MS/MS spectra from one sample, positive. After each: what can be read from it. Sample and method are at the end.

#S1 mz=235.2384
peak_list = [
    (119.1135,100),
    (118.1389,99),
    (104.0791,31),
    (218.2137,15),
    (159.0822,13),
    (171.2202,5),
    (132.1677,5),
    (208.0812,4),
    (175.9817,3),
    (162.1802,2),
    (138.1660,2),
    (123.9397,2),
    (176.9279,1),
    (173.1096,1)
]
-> Best ion formula, uncertain: C12H31N2O2+. This scan alone may not settle the call. Some main peaks are unassigned, so the spectrum may be mixed. RT 31.5 min.

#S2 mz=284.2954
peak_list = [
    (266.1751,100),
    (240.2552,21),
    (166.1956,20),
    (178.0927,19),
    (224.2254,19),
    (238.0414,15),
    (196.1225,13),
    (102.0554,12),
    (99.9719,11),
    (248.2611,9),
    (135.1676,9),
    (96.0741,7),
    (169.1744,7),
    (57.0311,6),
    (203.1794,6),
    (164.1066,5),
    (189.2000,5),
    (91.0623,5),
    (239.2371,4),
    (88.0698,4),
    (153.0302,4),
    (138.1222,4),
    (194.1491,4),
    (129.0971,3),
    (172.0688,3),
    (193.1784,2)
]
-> Best ion formula, uncertain: C18H38NO+. Some main peaks are unassigned, so the spectrum may be mixed. RT 31.6 min.

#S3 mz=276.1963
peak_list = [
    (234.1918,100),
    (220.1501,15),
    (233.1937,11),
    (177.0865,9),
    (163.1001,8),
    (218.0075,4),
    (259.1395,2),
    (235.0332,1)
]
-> Ion formula C17H26NO2+; adduct and structure open. This scan alone may not settle the call. Some main peaks are unassigned, so the spectrum may be mixed. RT 31.9 min.

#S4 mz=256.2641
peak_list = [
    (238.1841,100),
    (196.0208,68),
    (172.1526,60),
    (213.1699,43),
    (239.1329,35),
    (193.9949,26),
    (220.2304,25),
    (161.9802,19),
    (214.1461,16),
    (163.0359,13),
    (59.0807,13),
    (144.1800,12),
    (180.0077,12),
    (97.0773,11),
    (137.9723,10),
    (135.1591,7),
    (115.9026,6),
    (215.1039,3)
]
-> Best ion formula, uncertain: C16H34NO+. This scan alone may not settle the call. Some main peaks are unassigned, so the spectrum may be mixed. RT 32.0 min.

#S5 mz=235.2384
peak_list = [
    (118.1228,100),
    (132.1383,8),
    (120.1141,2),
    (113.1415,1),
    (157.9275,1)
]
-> Best ion formula, uncertain: C12H31N2O2+. Confidence 0.81. RT 32.1 min.

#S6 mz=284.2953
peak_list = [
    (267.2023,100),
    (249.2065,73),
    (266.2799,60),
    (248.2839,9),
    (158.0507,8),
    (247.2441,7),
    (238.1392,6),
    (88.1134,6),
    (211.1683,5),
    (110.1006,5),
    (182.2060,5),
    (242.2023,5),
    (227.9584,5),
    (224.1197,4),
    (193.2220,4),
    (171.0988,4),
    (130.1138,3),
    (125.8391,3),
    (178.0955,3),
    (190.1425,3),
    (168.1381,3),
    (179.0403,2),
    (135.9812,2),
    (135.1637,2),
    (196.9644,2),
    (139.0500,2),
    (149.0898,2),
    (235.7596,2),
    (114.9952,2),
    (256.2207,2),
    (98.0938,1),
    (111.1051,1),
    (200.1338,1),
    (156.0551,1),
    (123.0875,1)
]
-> Best ion formula, uncertain: C18H38NO+. Some main peaks are unassigned, so the spectrum may be mixed. RT 32.1 min.

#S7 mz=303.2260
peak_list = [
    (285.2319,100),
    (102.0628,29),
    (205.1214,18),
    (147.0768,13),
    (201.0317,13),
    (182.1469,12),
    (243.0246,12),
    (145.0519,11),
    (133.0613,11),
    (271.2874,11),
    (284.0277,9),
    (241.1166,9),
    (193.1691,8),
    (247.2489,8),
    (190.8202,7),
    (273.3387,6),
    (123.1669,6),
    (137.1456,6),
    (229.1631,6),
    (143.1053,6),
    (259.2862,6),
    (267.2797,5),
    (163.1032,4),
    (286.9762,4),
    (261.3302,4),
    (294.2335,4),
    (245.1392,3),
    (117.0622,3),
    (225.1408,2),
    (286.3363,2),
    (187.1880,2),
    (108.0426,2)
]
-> Best ion formula, uncertain: C13H32N2NaO4+. Another ion of the same compound would help confirm this. Some main peaks are unassigned, so the spectrum may be mixed. RT 32.1 min.

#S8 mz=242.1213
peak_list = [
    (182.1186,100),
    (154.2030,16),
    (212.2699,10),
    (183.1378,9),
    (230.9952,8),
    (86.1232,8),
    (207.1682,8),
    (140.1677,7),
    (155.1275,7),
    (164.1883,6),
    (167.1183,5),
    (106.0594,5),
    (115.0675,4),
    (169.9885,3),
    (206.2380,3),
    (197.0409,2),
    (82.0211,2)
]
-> Likely formula C12H19NO2S ([M+H]+, ion C12H20NO2S+). This scan alone may not settle the call. Confidence 0.76. RT 32.4 min.

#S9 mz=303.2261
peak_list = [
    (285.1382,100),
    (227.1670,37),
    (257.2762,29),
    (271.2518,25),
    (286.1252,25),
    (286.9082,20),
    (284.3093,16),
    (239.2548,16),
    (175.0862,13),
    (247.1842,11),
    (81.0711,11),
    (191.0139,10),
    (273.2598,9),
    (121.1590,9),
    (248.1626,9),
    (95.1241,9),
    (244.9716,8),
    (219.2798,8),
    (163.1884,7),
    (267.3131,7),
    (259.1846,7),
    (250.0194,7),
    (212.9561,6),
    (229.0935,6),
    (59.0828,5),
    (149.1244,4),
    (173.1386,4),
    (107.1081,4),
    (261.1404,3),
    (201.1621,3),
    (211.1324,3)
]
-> Best ion formula, uncertain: C13H32N2NaO4+. Another ion of the same compound would help confirm this. Some main peaks are unassigned, so the spectrum may be mixed. RT 32.5 min.

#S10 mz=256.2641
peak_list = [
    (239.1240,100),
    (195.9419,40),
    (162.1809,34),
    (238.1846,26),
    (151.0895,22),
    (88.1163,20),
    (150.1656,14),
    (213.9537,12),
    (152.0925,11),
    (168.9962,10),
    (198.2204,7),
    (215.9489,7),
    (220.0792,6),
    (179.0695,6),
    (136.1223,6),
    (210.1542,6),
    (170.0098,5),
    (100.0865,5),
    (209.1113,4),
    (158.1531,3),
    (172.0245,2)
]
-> Best ion formula, uncertain: C16H34NO+. This scan alone may not settle the call. Some main peaks are unassigned, so the spectrum may be mixed. RT 32.5 min.

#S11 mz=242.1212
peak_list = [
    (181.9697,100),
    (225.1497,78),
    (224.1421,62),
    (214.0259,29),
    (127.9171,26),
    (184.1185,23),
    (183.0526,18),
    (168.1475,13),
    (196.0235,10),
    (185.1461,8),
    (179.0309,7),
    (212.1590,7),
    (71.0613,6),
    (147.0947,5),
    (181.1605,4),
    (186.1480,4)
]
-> Best ion formula, uncertain: C12H20NO2S+. This scan alone may not settle the call. Some main peaks are unassigned, so the spectrum may be mixed. RT 32.8 min.

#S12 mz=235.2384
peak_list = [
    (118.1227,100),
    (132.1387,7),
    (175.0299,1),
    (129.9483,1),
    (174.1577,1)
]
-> Best ion formula, uncertain: C12H31N2O2+. Confidence 0.81. RT 32.8 min.

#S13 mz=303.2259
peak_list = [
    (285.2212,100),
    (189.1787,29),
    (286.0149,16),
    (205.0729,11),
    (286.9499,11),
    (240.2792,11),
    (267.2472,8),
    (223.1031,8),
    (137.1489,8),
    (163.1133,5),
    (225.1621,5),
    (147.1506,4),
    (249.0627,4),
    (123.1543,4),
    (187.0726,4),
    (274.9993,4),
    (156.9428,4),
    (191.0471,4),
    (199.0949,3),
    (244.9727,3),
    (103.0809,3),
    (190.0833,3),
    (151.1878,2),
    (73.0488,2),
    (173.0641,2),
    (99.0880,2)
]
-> Best ion formula, uncertain: C13H32N2NaO4+. Another ion of the same compound would help confirm this. Some main peaks are unassigned, so the spectrum may be mixed. RT 32.8 min.

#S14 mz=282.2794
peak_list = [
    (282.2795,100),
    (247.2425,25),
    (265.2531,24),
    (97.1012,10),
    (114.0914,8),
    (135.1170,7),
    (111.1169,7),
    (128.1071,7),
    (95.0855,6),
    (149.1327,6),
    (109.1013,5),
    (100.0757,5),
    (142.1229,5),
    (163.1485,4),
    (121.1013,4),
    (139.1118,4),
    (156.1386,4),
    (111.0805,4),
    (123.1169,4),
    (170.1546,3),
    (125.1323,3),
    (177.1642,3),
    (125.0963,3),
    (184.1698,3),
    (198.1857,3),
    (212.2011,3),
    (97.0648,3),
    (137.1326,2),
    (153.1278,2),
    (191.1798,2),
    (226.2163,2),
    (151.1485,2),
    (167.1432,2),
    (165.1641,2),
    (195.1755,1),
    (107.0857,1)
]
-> Precursor loses NH3 to 265.2531, H2O + NH3 to 247.2425. A weak lead: FA 18:1 amide, C18H35NO, [M+H]+. Confidence 0.61. RT 32.9 min.

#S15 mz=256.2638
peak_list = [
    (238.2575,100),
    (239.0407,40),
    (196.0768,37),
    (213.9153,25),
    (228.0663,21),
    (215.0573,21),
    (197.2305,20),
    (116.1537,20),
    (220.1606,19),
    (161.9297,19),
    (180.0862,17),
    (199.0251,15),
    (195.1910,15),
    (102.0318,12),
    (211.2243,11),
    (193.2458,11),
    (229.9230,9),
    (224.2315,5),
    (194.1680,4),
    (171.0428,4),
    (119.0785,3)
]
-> Best ion formula, uncertain: C16H34NO+. Some main peaks are unassigned, so the spectrum may be mixed. RT 32.9 min.

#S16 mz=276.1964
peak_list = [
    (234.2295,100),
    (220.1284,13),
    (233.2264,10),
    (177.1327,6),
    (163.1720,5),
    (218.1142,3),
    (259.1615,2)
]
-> Ion formula C17H26NO2+; adduct and structure open. This scan alone may not settle the call. Some main peaks are unassigned, so the spectrum may be mixed. RT 33.0 min.

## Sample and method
Sample origin: Homo sapiens
Mass spectrometer: LTQ Orbitrap Velos
Strain: HEK293T-ACE2
Treatment: SARS-CoV-2 infection (USA-WA1/2020)
Material: cells
Study: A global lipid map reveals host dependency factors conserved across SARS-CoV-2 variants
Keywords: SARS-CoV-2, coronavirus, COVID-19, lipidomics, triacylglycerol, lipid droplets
